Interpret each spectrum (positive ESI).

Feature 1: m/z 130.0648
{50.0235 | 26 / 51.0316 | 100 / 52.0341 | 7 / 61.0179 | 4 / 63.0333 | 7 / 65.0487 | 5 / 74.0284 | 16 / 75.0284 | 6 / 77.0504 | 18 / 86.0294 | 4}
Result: Ion formula C9H8N+; adduct and structure open. This scan alone may not settle the call. Some main peaks are unassigned, so the spectrum may be mixed. Retention 83 s.

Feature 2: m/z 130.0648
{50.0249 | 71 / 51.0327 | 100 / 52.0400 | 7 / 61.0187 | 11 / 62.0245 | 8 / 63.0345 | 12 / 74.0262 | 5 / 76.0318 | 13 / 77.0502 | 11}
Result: Ion formula C9H8N+; adduct and structure open. This scan alone may not settle the call. Some main peaks are unassigned, so the spectrum may be mixed. Retention 84 s.

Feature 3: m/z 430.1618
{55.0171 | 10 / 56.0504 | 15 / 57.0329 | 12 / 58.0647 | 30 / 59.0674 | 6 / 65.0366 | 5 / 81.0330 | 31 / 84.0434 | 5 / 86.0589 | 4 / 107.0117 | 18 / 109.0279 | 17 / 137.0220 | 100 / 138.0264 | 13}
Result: Formula candidates: C18H28N3O7S+ (93% of fragment height). Low-mass fragments fit 58.0647 C3H8N+, 57.0329 C3H5O+, 56.0504 C3H6N+, 55.0171 C3H3O+. Retention 93 s.

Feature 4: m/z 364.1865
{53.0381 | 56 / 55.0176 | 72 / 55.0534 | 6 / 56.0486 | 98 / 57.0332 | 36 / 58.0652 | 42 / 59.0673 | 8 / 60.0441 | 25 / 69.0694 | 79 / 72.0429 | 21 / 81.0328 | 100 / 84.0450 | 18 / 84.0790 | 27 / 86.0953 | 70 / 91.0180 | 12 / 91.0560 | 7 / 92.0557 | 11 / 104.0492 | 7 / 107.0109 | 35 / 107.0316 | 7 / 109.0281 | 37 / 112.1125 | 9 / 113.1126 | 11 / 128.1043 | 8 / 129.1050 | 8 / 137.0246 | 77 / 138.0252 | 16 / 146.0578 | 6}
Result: Formula candidates: C23H26NO3+ (91% of fragment height). Low-mass fragments fit 112.1125 C7H14N+, 86.0953 C5H12N+, 84.0790 C5H10N+, 84.0450 C4H6NO+, 72.0429 C3H6NO+, 69.0694 C5H9+, 60.0441 C2H6NO+, 58.0652 C3H8N+, 57.0332 C3H5O+, 56.0486 C3H6N+, 55.0534 C4H7+, 55.0176 C3H3O+. Commonly read as 86.0953 (leucine or isoleucine immonium), 84.0790 (lysine or pipecolate immonium), 84.0450 (glutamate or glutamine fragment), though other structures fit. Retention 90 s.

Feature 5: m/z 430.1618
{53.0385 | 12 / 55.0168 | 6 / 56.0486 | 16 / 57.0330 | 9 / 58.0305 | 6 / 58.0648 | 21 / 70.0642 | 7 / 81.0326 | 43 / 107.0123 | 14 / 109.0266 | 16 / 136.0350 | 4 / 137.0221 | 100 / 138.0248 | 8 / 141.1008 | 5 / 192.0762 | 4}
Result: Low-mass fragments fit 70.0642 C4H8N+, 58.0648 C3H8N+, 57.0330 C3H5O+, 56.0486 C3H6N+, 55.0168 C3H3O+, 53.0385 C4H5+. Retention 94 s.

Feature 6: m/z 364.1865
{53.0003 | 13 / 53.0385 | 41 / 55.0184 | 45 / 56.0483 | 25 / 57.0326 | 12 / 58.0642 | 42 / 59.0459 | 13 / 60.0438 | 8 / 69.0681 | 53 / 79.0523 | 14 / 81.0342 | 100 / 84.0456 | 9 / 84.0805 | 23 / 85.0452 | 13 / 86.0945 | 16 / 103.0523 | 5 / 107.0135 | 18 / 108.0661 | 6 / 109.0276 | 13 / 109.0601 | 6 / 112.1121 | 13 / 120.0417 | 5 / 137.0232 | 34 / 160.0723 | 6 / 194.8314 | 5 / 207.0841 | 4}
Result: Formula candidates: C23H26NO3+ (82% of fragment height). Low-mass fragments fit 112.1121 C7H14N+, 84.0805 C5H10N+, 84.0456 C4H6NO+, 69.0681 C5H9+, 60.0438 C2H6NO+, 58.0642 C3H8N+, 57.0326 C3H5O+, 56.0483 C3H6N+, 55.0184 C3H3O+, 53.0385 C4H5+. Commonly read as 84.0805 (lysine or pipecolate immonium), though other structures fit. Retention 92 s.

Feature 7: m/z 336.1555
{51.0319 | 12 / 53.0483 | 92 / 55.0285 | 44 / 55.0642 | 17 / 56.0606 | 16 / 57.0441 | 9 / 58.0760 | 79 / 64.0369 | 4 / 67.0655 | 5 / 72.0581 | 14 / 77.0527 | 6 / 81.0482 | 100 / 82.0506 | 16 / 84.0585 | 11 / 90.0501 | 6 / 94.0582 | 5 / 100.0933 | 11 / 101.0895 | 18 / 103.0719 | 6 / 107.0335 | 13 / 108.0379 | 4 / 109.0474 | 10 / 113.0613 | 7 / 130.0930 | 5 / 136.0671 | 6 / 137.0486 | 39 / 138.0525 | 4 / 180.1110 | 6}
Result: Low-mass fragments fit 57.0441 C2H5N2+, 55.0285 C2H3N2+. Retention 83 s.

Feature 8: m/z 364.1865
{53.0388 | 36 = C4H5+ / 55.0176 | 18 = C3H3O+ / 55.0540 | 39 = C4H7+ / 56.0488 | 55 = C3H6N+ / 57.0332 | 34 = C3H5O+ / 58.0643 | 44 = C3H8N+ / 60.0435 | 17 = C2H6NO+ / 65.0385 | 14 = C5H5+ / 69.0686 | 56 = C5H9+ / 72.0781 | 10 / 77.0390 | 20 = C6H5+ / 78.0312 | 11 / 79.0501 | 17 / 81.0324 | 100 = C5H5O+ / 84.0433 | 10 = C4H6NO+ / 86.0965 | 25 = C5H12N+ / 96.0813 | 13 = C6H10N+ / 107.0114 | 23 / 109.0262 | 13 / 118.0641 | 11 = C8H8N+ / 129.0678 | 11 / 137.0237 | 38 = C7H5O3+ / 138.0275 | 12 / 152.0595 | 12 / 168.0668 | 19 / 169.0779 | 13 / 205.0750 | 12 / 231.0870 | 10}
Result: Best ion formula, uncertain: C18H26N3O5+. This ion alone may not settle the call. (p = 0.52). Retention 94 s.

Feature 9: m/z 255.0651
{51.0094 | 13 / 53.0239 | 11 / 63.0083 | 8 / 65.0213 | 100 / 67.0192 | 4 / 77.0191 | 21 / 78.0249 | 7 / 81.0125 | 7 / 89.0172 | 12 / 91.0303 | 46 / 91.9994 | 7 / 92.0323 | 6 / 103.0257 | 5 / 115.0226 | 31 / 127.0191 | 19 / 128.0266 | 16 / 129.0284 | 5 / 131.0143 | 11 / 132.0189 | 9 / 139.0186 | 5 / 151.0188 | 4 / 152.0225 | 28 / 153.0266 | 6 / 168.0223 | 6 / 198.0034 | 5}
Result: Best ion formula, uncertain: C15H11O4+. This scan alone may not settle the call. Some main peaks are unassigned, so the spectrum may be mixed. Retention 88 s.

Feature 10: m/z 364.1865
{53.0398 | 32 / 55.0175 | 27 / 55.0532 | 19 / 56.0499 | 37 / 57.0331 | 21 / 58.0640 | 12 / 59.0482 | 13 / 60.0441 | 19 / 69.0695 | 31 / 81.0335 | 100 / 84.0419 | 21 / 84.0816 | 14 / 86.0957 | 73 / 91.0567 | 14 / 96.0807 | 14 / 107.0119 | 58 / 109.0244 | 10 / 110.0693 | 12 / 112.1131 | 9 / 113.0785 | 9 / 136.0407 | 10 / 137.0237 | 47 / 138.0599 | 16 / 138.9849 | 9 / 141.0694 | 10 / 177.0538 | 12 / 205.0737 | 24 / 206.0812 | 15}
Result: Formula candidates: C18H26N3O5+ (88% of fragment height). Low-mass fragments fit 112.1131 C7H14N+, 96.0807 C6H10N+, 86.0957 C5H12N+, 84.0816 C5H10N+, 69.0695 C5H9+, 60.0441 C2H6NO+, 59.0482 C3H7O+, 58.0640 C3H8N+, 57.0331 C3H5O+, 56.0499 C3H6N+, 55.0532 C4H7+, 55.0175 C3H3O+, 53.0398 C4H5+. Commonly read as 86.0957 (leucine or isoleucine immonium), though other structures fit. Retention 92 s.

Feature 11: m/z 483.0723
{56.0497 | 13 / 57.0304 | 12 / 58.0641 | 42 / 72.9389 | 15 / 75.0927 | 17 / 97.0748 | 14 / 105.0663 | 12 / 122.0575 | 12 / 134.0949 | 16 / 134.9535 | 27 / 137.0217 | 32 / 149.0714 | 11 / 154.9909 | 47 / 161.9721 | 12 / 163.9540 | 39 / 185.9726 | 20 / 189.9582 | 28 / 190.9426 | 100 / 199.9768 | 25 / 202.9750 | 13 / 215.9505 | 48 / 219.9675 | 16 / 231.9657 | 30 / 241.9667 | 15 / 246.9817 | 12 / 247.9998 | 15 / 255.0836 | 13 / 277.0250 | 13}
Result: Reads as inorganic or metal-containing ion. This scan alone may not settle the call. (p = 0.75). Retention 95 s.

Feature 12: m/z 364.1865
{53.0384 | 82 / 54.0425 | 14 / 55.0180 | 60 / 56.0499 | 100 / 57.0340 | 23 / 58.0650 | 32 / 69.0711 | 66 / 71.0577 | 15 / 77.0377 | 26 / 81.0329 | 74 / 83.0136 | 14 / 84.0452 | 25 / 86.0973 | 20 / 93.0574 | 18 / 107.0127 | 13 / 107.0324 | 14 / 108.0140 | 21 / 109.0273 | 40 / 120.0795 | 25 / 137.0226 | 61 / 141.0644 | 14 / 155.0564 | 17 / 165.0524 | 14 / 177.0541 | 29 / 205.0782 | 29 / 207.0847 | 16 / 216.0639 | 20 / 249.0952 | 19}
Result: Formula candidates: C23H26NO3+ (88% of fragment height). Low-mass fragments fit 107.0324 C3H7O4+, 86.0973 C5H12N+, 84.0452 C4H6NO+, 83.0136 C4H3O2+, 69.0711 C5H9+, 58.0650 C3H8N+, 57.0340 C3H5O+, 56.0499 C3H6N+, 55.0180 C3H3O+. Commonly read as 86.0973 (leucine or isoleucine immonium), 84.0452 (glutamate or glutamine fragment), though other structures fit. Retention 94 s.

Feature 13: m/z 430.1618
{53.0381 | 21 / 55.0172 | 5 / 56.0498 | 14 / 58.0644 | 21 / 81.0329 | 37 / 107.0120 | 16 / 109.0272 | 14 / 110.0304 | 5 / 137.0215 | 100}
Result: Formula candidates: C18H28N3O7S+ (91% of fragment height). Low-mass fragments fit 58.0644 C3H8N+, 56.0498 C3H6N+, 55.0172 C3H3O+. Retention 94 s.

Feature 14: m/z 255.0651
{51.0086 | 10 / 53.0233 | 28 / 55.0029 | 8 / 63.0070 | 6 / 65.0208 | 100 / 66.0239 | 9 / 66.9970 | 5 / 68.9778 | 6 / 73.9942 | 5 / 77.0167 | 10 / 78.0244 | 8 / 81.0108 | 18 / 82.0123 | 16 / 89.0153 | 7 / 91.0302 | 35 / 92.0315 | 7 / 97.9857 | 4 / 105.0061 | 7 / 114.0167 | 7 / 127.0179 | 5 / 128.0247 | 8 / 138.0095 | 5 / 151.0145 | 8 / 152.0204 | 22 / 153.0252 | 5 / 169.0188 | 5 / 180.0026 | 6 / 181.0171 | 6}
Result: Ion formula C15H11O4+; adduct and structure open. This scan alone may not settle the call. Some main peaks are unassigned, so the spectrum may be mixed. Retention 88 s.

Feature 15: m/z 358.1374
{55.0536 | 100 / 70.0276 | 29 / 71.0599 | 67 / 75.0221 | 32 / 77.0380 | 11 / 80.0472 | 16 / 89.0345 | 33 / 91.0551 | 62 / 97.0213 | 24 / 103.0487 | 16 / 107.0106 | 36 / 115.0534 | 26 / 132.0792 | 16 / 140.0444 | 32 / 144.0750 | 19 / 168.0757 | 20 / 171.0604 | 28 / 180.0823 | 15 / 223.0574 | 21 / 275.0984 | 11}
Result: Low-mass fragments fit 144.0750 C5H10N3O2+, 103.0487 C3H7N2O2+, 71.0599 C3H7N2+, 70.0276 C3H4NO+, 55.0536 C4H7+. Retention 83 s.

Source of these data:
Organism or sample type: Antarctic bacteria
Mass spectrometer: Agilent QTOF
Study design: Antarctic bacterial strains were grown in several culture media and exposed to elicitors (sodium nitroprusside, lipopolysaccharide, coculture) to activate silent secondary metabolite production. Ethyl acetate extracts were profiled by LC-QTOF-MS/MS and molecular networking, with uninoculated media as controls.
This injection: medium: ISP2
Dataset: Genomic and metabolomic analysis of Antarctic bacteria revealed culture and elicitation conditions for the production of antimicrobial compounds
Tags: Metabolome, Antarctic, Bacteria
Accession: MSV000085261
